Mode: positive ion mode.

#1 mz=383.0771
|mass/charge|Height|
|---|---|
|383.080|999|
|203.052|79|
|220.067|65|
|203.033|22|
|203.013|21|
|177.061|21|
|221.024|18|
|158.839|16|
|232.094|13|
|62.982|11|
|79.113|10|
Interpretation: Precursor loses C6H10O5 to 221.024, C6H12O6 to 203.013. Formula: undetermined. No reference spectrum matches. Retention time: 0.3 min.

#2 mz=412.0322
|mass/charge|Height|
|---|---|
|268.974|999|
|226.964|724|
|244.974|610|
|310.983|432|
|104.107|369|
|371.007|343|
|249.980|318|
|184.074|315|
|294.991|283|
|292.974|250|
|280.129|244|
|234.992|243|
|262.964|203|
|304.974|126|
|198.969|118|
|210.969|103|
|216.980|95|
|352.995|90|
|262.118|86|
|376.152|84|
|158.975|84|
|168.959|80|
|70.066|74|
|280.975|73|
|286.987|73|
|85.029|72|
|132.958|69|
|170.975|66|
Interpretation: Reads as inorganic or metal-containing ion. Estimated probability 0.80. Retention time: 0.5 min.

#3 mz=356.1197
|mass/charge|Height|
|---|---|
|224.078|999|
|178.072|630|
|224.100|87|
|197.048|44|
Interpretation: [M+H]+ of C13H17N5O7; best candidate, uncertain: CC(Nc1nc(O)c2ncn(C3OC(CO)C(O)C3O)c2n1)C(=O)O. Estimated probability 0.60. Retention time: 0.7 min.
Candidates for C13H17N5O7 [M+H]+, with the chance of each: CC(Nc1nc(O)c2ncn(C3OC(CO)C(O)C3O)c2n1)C(=O)O, p=60% | not listed, p=40%
Fragment ions: 178.072: C7H8N5O+ | 224.078: C8H10N5O3+ | 224.100: C5H14N5O5+

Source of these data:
Instrument: Q Exactive
Study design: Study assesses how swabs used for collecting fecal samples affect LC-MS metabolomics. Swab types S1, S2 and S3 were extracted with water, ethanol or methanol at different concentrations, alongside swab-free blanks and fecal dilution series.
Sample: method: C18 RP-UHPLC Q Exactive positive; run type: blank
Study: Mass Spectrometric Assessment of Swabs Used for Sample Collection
Keywords: Swab, metabolomics, GNPS, feces
